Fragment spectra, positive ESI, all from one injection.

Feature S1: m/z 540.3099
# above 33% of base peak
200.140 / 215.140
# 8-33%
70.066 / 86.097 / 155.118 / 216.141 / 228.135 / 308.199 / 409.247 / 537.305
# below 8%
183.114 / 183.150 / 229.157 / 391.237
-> Small ions: 86.097 C5H12N+, 70.066 C4H8N+. Eluted at 3.1 min.

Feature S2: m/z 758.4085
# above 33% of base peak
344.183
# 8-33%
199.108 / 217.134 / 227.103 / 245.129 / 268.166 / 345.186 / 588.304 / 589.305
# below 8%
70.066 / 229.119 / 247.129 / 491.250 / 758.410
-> Ion C37H56N7O10+, likely [M+H]+ of C37H55N7O10; structure open. Eluted at 3.1 min.
Assigned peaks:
758.410 = precursor
268.166 = C13H22N3O3+
245.129 = C14H17N2O2+
217.134 = C13H17N2O+
199.108 = C9H15N2O3+
70.066 = C4H8N+
Ranked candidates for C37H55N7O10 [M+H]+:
22% CC(NC(=O)C(N)C(C)C)C(=O)N1CCCC1C(=O)NC(Cc1ccccc1)C(=O)N1CCCC1C(=O)NC(CCC(=O)O)C(=O)NC(C(=O)O)C(C)C (in silico)
78% something else

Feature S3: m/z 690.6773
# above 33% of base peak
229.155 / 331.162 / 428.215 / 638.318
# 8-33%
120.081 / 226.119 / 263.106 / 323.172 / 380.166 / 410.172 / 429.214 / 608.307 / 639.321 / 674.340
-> Small ions: 120.081 C8H10N+. Possible markers: 120.081 (phenylalanine immonium). Eluted at 3.1 min.

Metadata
Source: Akkermansia muciniphila
MS platform: impact HD
This injection: treatment: no compound mix (control); extract: methanol-water (1:1); time: 48 h; medium: diluted BHI; strain: ATCC BAA-835; material: bacterial culture; setting: anaerobic
Dataset: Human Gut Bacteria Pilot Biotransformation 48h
